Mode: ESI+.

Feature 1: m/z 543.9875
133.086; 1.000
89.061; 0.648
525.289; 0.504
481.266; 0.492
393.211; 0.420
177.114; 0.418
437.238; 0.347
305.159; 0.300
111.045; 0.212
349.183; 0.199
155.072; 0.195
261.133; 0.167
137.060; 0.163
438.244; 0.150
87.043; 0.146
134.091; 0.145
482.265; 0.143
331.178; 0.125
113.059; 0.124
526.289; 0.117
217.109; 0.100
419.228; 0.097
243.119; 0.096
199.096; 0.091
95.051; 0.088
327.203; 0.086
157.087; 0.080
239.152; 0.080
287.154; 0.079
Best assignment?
Low-mass fragments fit 89.061 C4H9O2+, 87.043 C4H7O2+. Commonly read as 89.061 (polyethylene glycol unit), though other structures fit. No formula scored well. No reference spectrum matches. RT 4.6 min.

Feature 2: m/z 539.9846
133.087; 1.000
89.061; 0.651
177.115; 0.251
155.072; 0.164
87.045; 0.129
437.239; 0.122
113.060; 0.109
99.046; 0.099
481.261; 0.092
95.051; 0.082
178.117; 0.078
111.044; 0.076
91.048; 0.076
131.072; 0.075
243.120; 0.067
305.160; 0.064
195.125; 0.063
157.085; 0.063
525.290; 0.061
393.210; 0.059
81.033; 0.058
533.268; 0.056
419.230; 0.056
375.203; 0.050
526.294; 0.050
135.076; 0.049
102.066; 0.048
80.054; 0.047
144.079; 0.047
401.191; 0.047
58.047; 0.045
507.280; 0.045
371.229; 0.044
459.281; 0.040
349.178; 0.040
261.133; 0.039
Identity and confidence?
Low-mass fragments fit 99.046 C5H7O2+, 89.061 C4H9O2+, 87.045 C4H7O2+. Commonly read as 89.061 (polyethylene glycol unit), though other structures fit. No formula scored well. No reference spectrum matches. RT 4.6 min.

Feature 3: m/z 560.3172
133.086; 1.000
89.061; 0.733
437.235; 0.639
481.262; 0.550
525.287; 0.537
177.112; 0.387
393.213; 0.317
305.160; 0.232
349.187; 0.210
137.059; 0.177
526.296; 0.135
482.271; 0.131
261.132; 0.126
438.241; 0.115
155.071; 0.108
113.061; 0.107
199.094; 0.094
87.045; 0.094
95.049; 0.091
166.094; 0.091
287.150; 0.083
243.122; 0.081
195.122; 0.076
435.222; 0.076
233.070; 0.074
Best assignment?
Precursor loses C6H6 to 482.271. Low-mass fragments fit 89.061 C4H9O2+, 87.045 C4H7O2+. Commonly read as 89.061 (polyethylene glycol unit), though other structures fit. No formula scored well. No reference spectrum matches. RT 4.6 min.

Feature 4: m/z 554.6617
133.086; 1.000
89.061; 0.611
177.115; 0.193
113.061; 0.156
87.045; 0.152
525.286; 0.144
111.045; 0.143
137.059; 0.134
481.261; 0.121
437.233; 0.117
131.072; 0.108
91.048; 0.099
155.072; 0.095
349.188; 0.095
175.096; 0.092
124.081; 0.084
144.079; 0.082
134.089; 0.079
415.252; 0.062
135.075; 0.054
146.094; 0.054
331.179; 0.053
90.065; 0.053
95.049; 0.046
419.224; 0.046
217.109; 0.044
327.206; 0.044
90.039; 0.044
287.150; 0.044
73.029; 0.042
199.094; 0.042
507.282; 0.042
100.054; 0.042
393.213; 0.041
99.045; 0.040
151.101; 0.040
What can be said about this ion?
Low-mass fragments fit 89.061 C4H9O2+, 87.045 C4H7O2+. Commonly read as 89.061 (polyethylene glycol unit), though other structures fit. No formula scored well. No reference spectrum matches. RT 4.7 min.

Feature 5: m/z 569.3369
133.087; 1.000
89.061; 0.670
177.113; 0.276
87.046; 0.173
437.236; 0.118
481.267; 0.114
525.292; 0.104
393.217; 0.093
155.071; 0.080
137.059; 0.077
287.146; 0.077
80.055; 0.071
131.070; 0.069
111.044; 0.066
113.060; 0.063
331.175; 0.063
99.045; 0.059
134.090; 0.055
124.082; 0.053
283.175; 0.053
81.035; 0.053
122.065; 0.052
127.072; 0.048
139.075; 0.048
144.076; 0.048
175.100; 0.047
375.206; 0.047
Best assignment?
Low-mass fragments fit 89.061 C4H9O2+, 87.046 C4H7O2+. Commonly read as 89.061 (polyethylene glycol unit), though other structures fit. No formula scored well. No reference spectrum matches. RT 4.7 min.

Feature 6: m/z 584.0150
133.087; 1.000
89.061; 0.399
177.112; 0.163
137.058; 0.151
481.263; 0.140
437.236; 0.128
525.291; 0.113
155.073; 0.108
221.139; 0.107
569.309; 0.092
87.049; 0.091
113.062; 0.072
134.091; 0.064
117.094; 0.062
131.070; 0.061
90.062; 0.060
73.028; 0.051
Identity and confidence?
Low-mass fragments fit 89.061 C4H9O2+, 73.028 C3H5O2+. Commonly read as 89.061 (polyethylene glycol unit), though other structures fit. No formula scored well. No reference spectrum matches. RT 4.7 min.

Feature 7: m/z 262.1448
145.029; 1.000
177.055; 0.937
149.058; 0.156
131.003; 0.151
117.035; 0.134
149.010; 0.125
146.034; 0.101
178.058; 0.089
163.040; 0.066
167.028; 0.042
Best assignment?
[M+H]+ of C15H19NO3; best candidate, uncertain: COc1cc(C=CC(=O)N2CCCCC2)ccc1O. RT 4.8 min.
Peaks: 117.035: C8H5O+; 145.029: C9H5O2+; 163.040: C9H7O3+ (C6H13N lost); 177.055: C10H9O3+ (C5H11N lost)
Chance of each structure for C15H19NO3 [M+H]+: COc1cc(C=CC(=O)N2CCCCC2)ccc1O: 0.70; not listed: 0.30

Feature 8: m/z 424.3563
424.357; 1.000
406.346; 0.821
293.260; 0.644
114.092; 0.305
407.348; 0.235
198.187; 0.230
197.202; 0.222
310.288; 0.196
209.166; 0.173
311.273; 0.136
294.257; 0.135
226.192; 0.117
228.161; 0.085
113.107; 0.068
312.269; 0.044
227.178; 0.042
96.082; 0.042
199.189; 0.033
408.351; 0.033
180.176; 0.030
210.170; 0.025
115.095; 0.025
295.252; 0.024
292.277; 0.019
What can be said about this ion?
Likely formula C24H45N3O3 ([M+H]+, ion C24H46N3O3+). RT 5.2 min.
Peaks: 96.082: C6H10N+; 113.107: C6H13N2+; 114.092: C6H12NO+; 197.202: C12H25N2+; 198.187: C12H24NO+; 209.166: C12H21N2O+; 226.192: C12H24N3O+; 228.161: C12H22NO3+; 293.260: C18H33N2O+; 294.257: C17H32N3O+; 310.288: C18H36N3O+; 312.269: C22H34N+; 406.346: C24H44N3O2+ (H2O lost); 424.357: C24H46N3O3+ (precursor)

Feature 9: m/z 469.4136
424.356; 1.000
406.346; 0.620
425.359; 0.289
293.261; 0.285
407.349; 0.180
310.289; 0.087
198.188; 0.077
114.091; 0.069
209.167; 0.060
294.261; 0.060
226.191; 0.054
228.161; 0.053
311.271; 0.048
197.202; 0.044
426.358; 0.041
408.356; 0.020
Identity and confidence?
Precursor loses C2H7N to 424.356. Tentative formulas, best first: C26H53N4O3+ (94% of fragment height). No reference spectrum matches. RT 5.2 min.

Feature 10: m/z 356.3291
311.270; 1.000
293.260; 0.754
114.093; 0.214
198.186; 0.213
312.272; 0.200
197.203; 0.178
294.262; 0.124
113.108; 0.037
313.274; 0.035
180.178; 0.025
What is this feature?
Precursor loses C2H7N to 311.270. Low-mass fragments fit 114.093 C6H12NO+. Tentative formulas, best first: C20H42N3O2+ (79% of fragment height). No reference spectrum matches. RT 5.3 min.

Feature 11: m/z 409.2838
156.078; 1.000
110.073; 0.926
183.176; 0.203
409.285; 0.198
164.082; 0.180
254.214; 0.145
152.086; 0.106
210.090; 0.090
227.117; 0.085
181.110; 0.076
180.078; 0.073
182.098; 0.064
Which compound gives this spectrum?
[M+H]+ of C21H36N4O4; a weak lead is CCCCCCCCCCCCC(=O)NCC(=O)NC(Cc1cnc[nH]1)C(=O)O or something close to it. RT 5.5 min.
Peaks: 110.073: C5H8N3+; 156.078: C6H10N3O2+; 164.082: C8H10N3O+; 180.078: C8H10N3O2+; 181.110: C8H13N4O+; 182.098: C13H12N+; 183.176: C12H23O+; 254.214: C15H28NO2+; 409.285: C21H37N4O4+ (precursor)

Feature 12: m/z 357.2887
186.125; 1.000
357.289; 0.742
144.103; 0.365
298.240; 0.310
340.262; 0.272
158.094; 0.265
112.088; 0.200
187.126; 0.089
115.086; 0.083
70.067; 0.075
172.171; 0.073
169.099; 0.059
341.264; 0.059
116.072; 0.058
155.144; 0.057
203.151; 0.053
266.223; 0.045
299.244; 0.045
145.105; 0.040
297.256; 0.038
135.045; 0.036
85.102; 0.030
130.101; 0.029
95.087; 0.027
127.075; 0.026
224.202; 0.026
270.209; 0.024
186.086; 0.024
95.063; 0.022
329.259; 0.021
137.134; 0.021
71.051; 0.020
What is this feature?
Likely CCCCCCCCCC(=O)NC(CCCN=C(N)N)C(=O)OCC (C18H36N4O3, [M+H]+). RT 5.5 min.
Peaks: 70.067: C4H8N+; 112.088: C5H10N3+; 115.086: C5H11N2O+; 116.072: C5H10NO2+; 144.103: C7H14NO2+; 155.144: C10H19O+ (*C(=O)CCCCCCCCC); 158.094: C6H12N3O2+; 169.099: C8H13N2O2+; 172.171: C10H22NO+ (*NC(=O)CCCCCCCCC); 186.125: C8H16N3O2+ (*C(CCCN=C(N)N)C(=O)OCC); 203.151: C8H19N4O2+ (*NC(CCCN=C(N)N)C(=O)OCC); 266.223: C15H28N3O+ (C3H9NO2 lost); 298.240: C17H32NO3+ (*CCCC(NC(=O)CCCCCCCCC)C(=O)OCC); 340.262: C18H34N3O3+ (NH3 lost); 357.289: C18H37N4O3+ (precursor)
Chance of each structure for C18H36N4O3 [M+H]+: CCCCCCCCCC(=O)NC(CCCN=C(N)N)C(=O)OCC: 0.78; not listed: 0.22

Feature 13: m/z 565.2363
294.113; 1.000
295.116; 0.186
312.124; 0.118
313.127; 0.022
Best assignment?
Best ion formula, uncertain: C32H34N2NaO6+. RT 5.6 min.

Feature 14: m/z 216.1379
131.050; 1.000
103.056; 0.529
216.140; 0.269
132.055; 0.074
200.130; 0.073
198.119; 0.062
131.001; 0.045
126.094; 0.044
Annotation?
Composition C14H18NO+; not identified further. This scan alone may not settle the call. RT 5.6 min.
Peaks: 103.056: C8H7+; 131.050: C9H7O+ (C5H11N lost); 216.140: C14H18NO+ (precursor)

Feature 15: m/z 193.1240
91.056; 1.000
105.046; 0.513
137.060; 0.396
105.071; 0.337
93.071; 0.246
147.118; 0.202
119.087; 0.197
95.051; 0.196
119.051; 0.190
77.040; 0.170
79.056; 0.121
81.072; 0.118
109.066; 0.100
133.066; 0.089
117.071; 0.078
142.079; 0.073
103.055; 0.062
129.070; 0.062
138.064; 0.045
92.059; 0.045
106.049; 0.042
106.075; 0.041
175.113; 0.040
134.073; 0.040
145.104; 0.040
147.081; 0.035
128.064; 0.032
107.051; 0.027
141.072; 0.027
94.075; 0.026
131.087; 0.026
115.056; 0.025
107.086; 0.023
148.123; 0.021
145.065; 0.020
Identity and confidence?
Likely formula C12H16O2 ([M+H]+, ion C12H17O2+). This scan alone may not settle the call. RT 5.9 min.
Peaks: 77.040: C6H5+; 91.056: C7H7+; 93.071: C7H9+; 95.051: C6H7O+ (C6H10O lost); 103.055: C8H7+ (C4H10O2 lost); 105.071: C8H9+ (C4H8O2 lost); 109.066: C7H9O+ (C5H8O lost); 117.071: C9H9+ (C3H8O2 lost); 119.051: C8H7O+ (C4H10O lost); 119.087: C9H11+ (C3H6O2 lost); 129.070: C10H9+ (C2H8O2 lost); 133.066: C9H9O+ (C3H8O lost); 137.060: C8H9O2+ (C4H8 lost); 147.118: C11H15+ (CH2O2 lost); 175.113: C12H15O+ (H2O lost)
Chance of each structure for C12H16O2 [M+H]+: Senkyunolide A, CCCCC1OC(=O)C2=C1CCC=C2: 0.50; 3-butan-2-yl-4,5-dihydro-3H-2-benzofuran-1-one, CCC(C)C1OC(=O)C2=C1CCC=C2: 0.04; not listed: 0.46

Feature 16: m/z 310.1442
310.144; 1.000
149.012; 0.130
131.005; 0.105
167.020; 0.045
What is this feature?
Composition C17H21NNaO3+; not identified further. This ion alone may not settle the call. RT 6.0 min.

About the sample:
Source given for the study: food metagenome
Instrument: maXis
Method: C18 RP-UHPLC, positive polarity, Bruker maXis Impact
Extract: ethanol
Data set: GFOP - Food - Plate5 meat
